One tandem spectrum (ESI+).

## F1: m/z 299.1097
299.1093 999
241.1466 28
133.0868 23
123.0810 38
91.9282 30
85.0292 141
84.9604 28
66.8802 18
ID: [M+Na]+ of C12H20O7, probably Triethyl citrate, CCOC(=O)CC(O)(CC(=O)OCC)C(=O)OCC. Likely class: Carboxylic acids and derivatives. This ion alone may not settle the call. Retention time: 3.5 min.
Assigned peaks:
- 85.0292 = C4H5O2+
- 123.0810 = C8H11O+
- 133.0868 = C6H13O3+
- 299.1093 = C12H20NaO7+ precursor

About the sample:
Organism: Mus musculus
Acquired on: Q-Exactive
Preparation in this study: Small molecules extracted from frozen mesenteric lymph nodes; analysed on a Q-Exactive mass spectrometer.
Material: mesenteric lymph node
Treatment: room air control
Medium: high-fat diet
Time: 6 weeks
Latitude and longitude as deposited: 32.84 N, 117.26 W
Genotype: LDLR knockout
Data set: Mouse Mesenteric Lymph Node Metabolites
